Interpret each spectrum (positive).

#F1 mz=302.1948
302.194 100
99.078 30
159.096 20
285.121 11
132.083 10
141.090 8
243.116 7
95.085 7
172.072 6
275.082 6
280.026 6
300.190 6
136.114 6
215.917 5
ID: Ion formula probably C15H28NO5+. Retention time: 3.9 min.

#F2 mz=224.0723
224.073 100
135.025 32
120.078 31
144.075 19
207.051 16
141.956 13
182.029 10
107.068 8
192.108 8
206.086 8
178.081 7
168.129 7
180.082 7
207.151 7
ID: Ion formula probably C11H14NO2S+. A better scan would help confirm this. Retention time: 4.0 min.

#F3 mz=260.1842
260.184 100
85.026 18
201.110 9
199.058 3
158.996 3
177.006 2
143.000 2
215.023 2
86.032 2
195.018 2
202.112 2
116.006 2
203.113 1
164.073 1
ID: Ion formula C13H26NO4+; adduct and structure open. Retention time: 4.0 min.

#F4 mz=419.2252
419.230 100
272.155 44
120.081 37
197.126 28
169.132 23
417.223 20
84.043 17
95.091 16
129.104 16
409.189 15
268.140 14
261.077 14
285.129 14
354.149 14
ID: By mass alone: 120.081 C8H10N+, 84.043 C4H6NO+. Retention time: 4.0 min.

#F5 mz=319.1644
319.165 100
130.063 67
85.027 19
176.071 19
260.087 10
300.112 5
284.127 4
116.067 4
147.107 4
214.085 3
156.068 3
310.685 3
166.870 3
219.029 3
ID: Tentatively C[N+](C)(C)CC(CC(=O)[O-])OC(=O)Cc1c[nH]c2ccccc12 (C17H22N2O4, [M+H]+). Retention time: 4.0 min.
Annotated peaks: m/z 319.165 C17H23N2O4+ precursor; m/z 284.127 C17H18NO3+ (H2O + NH3 lost); m/z 214.085 C13H12NO2+; m/z 130.063 C9H8N+; m/z 85.027 C4H5O2+
Structure candidates for C17H22N2O4 [M+H]+, most likely first: C[N+](C)(C)CC(CC(=O)[O-])OC(=O)Cc1c[nH]c2ccccc12, p=0.58; other, p=0.42

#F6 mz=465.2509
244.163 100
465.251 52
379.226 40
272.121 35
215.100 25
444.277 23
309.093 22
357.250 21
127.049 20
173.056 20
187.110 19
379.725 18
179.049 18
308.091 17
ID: No confident match or formula. Retention time: 4.1 min.

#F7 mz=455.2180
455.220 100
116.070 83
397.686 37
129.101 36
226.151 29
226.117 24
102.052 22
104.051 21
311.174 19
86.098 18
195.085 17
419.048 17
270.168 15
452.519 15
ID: By mass alone: 116.070 C5H10NO2+. Retention time: 4.1 min.

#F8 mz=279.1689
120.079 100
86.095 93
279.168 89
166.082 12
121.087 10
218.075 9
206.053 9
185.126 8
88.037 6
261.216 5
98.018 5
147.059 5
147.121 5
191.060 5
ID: Tentatively H-Ile-Phe, CCC(C)C(N)C(=O)NC(Cc1ccccc1)C(=O)O or a related isomer (C15H22N2O3, [M+H]+). Retention time: 4.1 min.
Annotated peaks: m/z 279.168 C15H23N2O3+ precursor; m/z 185.126 C9H17N2O2+ (C6H6O lost); m/z 120.079 C8H10N+; m/z 86.095 C5H12N+
Structure candidates for C15H22N2O3 [M+H]+, most likely first: H-Leu-Phe-OH, CC(C)CC(N)C(=O)NC(Cc1ccccc1)C(=O)O, p=0.30; H-Ile-Phe, CCC(C)C(N)C(=O)NC(Cc1ccccc1)C(=O)O, p=0.05; other, p=0.65

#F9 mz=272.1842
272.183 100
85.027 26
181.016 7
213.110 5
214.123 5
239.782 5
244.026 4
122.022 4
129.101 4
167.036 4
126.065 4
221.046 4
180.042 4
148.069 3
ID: Ion formula C14H26NO4+; adduct and structure open. A better scan would help confirm this. Retention time: 4.2 min.

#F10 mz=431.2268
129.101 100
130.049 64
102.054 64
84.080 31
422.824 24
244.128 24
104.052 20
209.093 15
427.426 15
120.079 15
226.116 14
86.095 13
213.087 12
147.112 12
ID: By mass alone: 130.049 C5H8NO3+, 102.054 C4H8NO2+, 86.095 C5H12N+, 84.080 C5H10N+. Retention time: 4.2 min.

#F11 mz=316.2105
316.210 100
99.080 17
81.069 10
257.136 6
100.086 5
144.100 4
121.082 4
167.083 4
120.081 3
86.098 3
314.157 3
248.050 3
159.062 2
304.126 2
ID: Ion formula probably C16H30NO5+. Retention time: 4.3 min.
Annotated peaks: m/z 316.210 C16H30NO5+ precursor; m/z 257.136 C13H21O5+ (C3H9N lost); m/z 167.083 C13H11+; m/z 144.100 C7H14NO2+; m/z 120.081 C8H10N+; m/z 99.080 C6H11O+; m/z 81.069 C6H9+

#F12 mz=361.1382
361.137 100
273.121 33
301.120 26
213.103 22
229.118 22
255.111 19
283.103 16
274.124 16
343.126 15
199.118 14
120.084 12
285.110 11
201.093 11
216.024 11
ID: Ion formula C18H21N2O6+; adduct and structure open. A better scan would help confirm this. Retention time: 4.3 min.

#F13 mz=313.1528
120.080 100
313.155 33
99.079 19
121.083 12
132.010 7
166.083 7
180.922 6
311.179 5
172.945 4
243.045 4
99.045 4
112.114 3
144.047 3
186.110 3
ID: Tentatively Phe-Phe, NC(Cc1ccccc1)C(=O)NC(Cc1ccccc1)C(=O)O or a related isomer (C18H20N2O3, [M+H]+). Retention time: 4.3 min.
Annotated peaks: m/z 313.155 C18H21N2O3+ precursor; m/z 120.080 C8H10N+; m/z 99.079 C6H11O+
Structure candidates for C18H20N2O3 [M+H]+, most likely first: Phe-Phe, NC(Cc1ccccc1)C(=O)NC(Cc1ccccc1)C(=O)O, p=0.58; Cc1ccc(NC(=O)NC(Cc2ccccc2)C(=O)O)cc1C, p=0.04; other, p=0.38

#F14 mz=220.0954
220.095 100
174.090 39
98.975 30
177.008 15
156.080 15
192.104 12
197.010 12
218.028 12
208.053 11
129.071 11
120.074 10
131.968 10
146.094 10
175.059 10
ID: Ion formula probably C12H14NO3+. Retention time: 4.3 min.

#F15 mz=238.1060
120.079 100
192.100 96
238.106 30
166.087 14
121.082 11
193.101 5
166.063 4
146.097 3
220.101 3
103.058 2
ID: Tentatively N-lactoyl-phenylalanine, CC(O)C(=O)NC(Cc1ccccc1)C(=O)O (C12H15NO4, [M+H]+). Retention time: 4.3 min.
Annotated peaks: m/z 238.106 C12H16NO4+ precursor; m/z 192.100 C11H14NO2+ (CH2O2 lost); m/z 120.079 C8H10N+
Structure candidates for C12H15NO4 [M+H]+, most likely first: N-lactoyl-phenylalanine, CC(O)C(=O)NC(Cc1ccccc1)C(=O)O, p=0.61; 3-hydroxypropionyl phenylalanine, O=C(CCO)NC(Cc1ccccc1)C(=O)O, p=0.07; other, p=0.32

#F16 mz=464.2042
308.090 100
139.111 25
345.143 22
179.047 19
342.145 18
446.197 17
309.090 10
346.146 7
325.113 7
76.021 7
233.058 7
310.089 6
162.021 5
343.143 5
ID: Likely 4-hydroxynonenal glutathione, CCCCCC(O)C(CC=O)SCC(NC(=O)CCC(N)C(=O)O)C(=O)NCC(=O)O or a close isomer (C19H33N3O8S, [M+H]+). Retention time: 4.4 min.
Annotated peaks: m/z 342.145 C15H24N3O4S+; m/z 308.090 C10H18N3O6S+; m/z 162.021 C5H8NO3S+; m/z 139.111 C9H15O+; m/z 76.021 C2H6NS+
Structure candidates for C19H33N3O8S [M+H]+, most likely first: GSHNA, CCCCCC1OC(O)CC1SCC(NC(=O)CCC(N)C(=O)O)C(=O)NCC(=O)O, p=0.30; 4-hydroxynonenal glutathione, CCCCCC(O)C(CC=O)SCC(NC(=O)CCC(N)C(=O)O)C(=O)NCC(=O)O, p=0.24; other, p=0.46

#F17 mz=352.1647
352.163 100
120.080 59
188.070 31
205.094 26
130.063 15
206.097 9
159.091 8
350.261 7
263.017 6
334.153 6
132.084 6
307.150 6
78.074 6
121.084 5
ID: Tentatively H-phe-trp-oh, NC(Cc1ccccc1)C(=O)NC(Cc1c[nH]c2ccccc12)C(=O)O or a related isomer (C20H21N3O3, [M+H]+). Class: Carboxylic acids and derivatives. Retention time: 4.4 min.
Annotated peaks: m/z 352.163 C20H22N3O3+ precursor; m/z 334.153 C20H20N3O2+ (H2O lost); m/z 205.094 C11H13N2O2+; m/z 188.070 C11H10NO2+; m/z 159.091 C10H11N2+; m/z 130.063 C9H8N+; m/z 120.080 C8H10N+
Structure candidates for C20H21N3O3 [M+H]+, most likely first: H-phe-trp-oh, NC(Cc1ccccc1)C(=O)NC(Cc1c[nH]c2ccccc12)C(=O)O, p=0.43; NC(Cc1ccccc1)C(=O)NC(Cc1cc2ccccc2[nH]1)C(=O)O, p=0.03; other, p=0.54

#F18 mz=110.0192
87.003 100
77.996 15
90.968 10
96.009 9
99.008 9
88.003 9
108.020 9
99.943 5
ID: Probably not a sample metabolite as such: magnesium adduct ion, MgC2H7O2Na+. Retention time: 4.4 min.

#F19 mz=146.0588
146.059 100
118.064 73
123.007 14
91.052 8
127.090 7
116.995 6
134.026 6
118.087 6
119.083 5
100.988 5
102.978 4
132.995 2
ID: Ion formula probably C9H8NO+. Retention time: 4.4 min.
Annotated peaks: m/z 146.059 C9H8NO+ precursor; m/z 118.064 C8H8N+ (CO lost)

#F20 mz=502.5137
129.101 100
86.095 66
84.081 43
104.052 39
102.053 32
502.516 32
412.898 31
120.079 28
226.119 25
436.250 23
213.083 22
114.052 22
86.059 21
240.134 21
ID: By mass alone: 102.053 C4H8NO2+, 86.095 C5H12N+, 86.059 C4H8NO+, 84.081 C5H10N+. Retention time: 4.4 min.

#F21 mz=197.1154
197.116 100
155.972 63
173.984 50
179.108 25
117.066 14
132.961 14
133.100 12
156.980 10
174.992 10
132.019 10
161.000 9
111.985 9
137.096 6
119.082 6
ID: Ion formula C11H17O3+; adduct and structure open. Much of the strong signal is not assigned to this ion. Retention time: 4.5 min.

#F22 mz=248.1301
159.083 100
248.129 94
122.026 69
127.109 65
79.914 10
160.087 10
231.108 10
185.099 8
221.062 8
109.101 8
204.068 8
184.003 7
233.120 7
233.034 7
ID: C11H22NO3S+; most likely C11H21NO3S as [M+H]+. No structure assigned. A better scan would help confirm this. Retention time: 4.5 min.
Annotated peaks: m/z 248.129 C11H22NO3S+ precursor; m/z 204.068 C8H14NO3S+ (C3H8 lost); m/z 185.099 C10H17OS+ (CH5NO2 lost); m/z 159.083 C8H15OS+ (C3H7NO2 lost); m/z 122.026 C3H8NO2S+; m/z 109.101 C8H13+

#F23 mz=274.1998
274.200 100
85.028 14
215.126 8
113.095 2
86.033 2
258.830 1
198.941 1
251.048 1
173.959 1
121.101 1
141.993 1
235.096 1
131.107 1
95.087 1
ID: Ion formula probably C14H28NO4+. Retention time: 4.5 min.
Annotated peaks: m/z 274.200 C14H28NO4+ precursor; m/z 215.126 C11H19O4+ (C3H9N lost); m/z 131.107 C7H15O2+; m/z 121.101 C9H13+; m/z 113.095 C7H13O+; m/z 85.028 C4H5O2+

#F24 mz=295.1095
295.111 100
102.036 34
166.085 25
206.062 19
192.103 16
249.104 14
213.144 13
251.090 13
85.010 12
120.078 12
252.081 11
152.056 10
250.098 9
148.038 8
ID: C14H19N2O3S+; most likely C14H18N2O3S as [M+H]+. No structure assigned. A better scan would help confirm this. Retention time: 4.5 min.
Annotated peaks: m/z 295.111 C14H19N2O3S+ precursor; m/z 249.104 C13H17N2OS+ (CH2O2 lost); m/z 206.062 C11H12NOS+ (C3H7NO2 lost); m/z 166.085 C9H12NO2+; m/z 148.038 C8H6NO2+; m/z 102.036 C4H8NS+; m/z 85.010 C4H5S+

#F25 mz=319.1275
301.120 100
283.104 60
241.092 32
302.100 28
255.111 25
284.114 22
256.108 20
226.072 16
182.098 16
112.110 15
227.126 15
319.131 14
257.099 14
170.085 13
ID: Ion formula C16H19N2O5+; adduct and structure open. A better scan would help confirm this. Retention time: 4.6 min.

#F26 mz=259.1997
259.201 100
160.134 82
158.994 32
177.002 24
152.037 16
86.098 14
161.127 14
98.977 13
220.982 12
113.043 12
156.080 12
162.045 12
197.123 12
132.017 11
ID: Ion formula probably C13H27N2O3+. A better scan would help confirm this. Retention time: 4.6 min.

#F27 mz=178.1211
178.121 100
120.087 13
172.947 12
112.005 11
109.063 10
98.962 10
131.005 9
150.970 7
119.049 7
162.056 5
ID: Ion formula C11H16NO+; adduct and structure open. A better scan would help confirm this. Retention time: 4.6 min.

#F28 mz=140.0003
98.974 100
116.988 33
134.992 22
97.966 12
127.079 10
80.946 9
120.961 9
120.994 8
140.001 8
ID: Reads as inorganic or metal-containing ion. Retention time: 4.7 min.

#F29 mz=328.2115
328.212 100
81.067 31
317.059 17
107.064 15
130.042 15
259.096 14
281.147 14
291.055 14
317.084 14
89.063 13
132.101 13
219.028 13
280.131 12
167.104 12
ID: Not annotated. Retention time: 4.7 min.

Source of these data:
Sample origin: Mus musculus
Instrument: maXis
Study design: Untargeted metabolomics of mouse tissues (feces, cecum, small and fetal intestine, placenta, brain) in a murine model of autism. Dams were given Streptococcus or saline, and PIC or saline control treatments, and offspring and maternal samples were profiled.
Dataset: CalTech murine model autism study
MassIVE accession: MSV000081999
